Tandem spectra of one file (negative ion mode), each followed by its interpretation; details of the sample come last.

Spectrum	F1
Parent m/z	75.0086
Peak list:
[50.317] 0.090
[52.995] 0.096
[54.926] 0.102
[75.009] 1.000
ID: Composition C2H3O3-; not identified further. Possibly formed in the source. Retention 7.3 min. CE 77.

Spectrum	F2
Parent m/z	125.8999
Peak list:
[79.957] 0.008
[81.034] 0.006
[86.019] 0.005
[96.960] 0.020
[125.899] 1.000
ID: Reads as inorganic or metal-containing ion. (p = 0.65). Retention 7.3 min. CE 77.

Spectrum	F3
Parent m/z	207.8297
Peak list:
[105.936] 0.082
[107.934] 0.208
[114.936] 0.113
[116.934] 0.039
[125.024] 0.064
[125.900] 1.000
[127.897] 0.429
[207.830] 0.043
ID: Reads as inorganic or metal-containing ion. (p = 0.80). Retention 7.3 min. CE 77.

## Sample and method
Instrument: Thermo Q Exactive Orbitrap
Preparation in this study: Cells quenched with liquid nitrogen, extracted with ice-cold methanol by freeze/thaw cycles, dried and resuspended. ZIC-pHILIC HILIC on Dionex 3000 with Q Exactive Orbitrap, positive/negative polarity switching, full scan.
This injection: method: MS/MS negative mode; run type: pooled QC; chromatography: HILIC; SeQuant ZIC-pHILIC (150 x 4.2 mm, 5 um); material: Cultured cells
Study: Chemoresistant Cancer Cell Lines are Characterized by Migratory, Amino Acid Metabolism, Protein Catabolism and IFN1 Signalling Perturbations
